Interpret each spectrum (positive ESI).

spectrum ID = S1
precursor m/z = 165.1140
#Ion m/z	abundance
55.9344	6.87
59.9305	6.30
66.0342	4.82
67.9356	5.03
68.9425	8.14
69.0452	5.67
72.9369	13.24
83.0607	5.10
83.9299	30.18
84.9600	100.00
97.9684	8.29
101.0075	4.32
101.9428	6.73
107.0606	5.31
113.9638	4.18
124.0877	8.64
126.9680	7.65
Low-mass fragments fit 107.0606 C6H7N2+, 83.0607 C4H7N2+, 69.0452 C3H5N2+. Formula: undetermined. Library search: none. Elutes at 13.1 min.

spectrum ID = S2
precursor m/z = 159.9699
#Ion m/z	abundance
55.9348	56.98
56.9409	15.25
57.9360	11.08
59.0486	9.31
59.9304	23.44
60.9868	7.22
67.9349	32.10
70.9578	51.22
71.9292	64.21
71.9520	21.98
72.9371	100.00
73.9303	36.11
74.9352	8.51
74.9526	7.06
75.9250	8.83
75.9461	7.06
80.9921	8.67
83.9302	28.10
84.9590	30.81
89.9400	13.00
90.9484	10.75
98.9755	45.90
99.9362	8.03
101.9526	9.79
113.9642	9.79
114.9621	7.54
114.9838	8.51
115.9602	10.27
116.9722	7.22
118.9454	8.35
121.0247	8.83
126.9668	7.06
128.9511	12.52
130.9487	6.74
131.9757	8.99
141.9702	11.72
Likely inorganic or metal-containing ion. A better scan would help confirm this. Estimated probability 0.74. Elutes at 13.2 min.

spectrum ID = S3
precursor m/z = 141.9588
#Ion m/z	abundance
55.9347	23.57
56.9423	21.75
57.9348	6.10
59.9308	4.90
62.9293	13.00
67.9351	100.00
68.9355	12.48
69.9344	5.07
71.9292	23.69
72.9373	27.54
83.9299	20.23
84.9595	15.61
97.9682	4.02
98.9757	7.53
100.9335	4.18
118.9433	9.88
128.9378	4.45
Likely inorganic or metal-containing ion. Estimated probability 0.80. Elutes at 13.2 min.

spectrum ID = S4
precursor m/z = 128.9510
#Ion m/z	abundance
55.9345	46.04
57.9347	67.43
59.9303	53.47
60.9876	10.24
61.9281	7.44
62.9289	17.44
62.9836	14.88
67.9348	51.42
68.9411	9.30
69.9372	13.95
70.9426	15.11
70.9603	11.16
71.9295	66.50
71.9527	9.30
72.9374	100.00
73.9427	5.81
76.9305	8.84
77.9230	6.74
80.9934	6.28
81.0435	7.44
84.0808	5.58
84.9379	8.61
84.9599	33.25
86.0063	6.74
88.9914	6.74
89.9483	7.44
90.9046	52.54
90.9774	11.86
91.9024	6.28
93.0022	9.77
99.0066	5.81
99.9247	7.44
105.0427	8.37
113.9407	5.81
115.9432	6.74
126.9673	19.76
Likely inorganic or metal-containing ion. Estimated probability 0.80. Elutes at 13.2 min.

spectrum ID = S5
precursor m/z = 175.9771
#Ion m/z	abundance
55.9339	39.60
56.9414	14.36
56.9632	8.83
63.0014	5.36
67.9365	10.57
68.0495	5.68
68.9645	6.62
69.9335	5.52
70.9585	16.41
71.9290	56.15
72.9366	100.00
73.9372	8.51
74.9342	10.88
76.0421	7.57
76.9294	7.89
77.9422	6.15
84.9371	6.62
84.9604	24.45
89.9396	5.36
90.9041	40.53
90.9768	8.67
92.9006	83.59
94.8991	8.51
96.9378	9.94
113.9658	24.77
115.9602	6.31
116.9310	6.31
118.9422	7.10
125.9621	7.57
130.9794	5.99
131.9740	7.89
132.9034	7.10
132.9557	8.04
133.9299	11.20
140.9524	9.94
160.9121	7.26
Precursor loses C3H6 to 133.9299. Formula: undetermined. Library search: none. Elutes at 13.3 min.

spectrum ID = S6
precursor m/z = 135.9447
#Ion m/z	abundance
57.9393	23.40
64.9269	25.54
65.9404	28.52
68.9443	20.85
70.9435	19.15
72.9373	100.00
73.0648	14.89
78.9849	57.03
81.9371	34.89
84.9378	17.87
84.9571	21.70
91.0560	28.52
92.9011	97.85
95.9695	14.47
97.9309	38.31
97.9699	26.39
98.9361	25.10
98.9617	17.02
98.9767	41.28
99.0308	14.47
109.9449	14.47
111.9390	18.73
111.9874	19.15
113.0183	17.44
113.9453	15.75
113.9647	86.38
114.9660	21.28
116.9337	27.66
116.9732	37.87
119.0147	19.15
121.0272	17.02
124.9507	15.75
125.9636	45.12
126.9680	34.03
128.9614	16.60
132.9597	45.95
Formula: undetermined. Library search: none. Elutes at 13.3 min.

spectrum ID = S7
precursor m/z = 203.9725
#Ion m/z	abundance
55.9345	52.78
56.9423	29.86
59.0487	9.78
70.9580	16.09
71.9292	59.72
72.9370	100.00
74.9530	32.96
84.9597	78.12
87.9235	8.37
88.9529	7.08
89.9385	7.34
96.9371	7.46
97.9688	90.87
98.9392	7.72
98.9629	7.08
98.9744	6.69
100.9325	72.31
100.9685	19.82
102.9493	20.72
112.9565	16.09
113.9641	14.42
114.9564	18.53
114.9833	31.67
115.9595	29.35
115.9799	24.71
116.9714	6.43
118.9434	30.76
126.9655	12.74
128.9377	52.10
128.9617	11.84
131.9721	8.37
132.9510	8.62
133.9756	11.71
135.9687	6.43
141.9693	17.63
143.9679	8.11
Likely inorganic or metal-containing ion. Estimated probability 0.80. Elutes at 13.4 min.

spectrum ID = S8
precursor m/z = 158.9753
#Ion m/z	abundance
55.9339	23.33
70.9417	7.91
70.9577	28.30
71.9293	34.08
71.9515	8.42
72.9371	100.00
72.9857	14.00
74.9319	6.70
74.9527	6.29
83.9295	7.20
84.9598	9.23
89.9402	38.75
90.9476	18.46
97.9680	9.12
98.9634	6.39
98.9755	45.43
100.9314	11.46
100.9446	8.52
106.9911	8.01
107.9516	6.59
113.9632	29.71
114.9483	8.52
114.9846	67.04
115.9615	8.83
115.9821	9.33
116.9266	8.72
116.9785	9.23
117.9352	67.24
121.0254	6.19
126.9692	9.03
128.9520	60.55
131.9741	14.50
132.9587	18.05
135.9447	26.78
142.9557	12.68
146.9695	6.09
Precursor loses CO2 to 114.9846. Formula: undetermined. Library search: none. Elutes at 13.5 min.

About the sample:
Sample origin: Penicillium camemberti
Instrument: impact
Sample metadata: treatment: monoculture (no partner); medium: cheese curd agar; strain: SAM3
Data set: Fungi IKproject pooledbiologicalreplicates MS2
Repository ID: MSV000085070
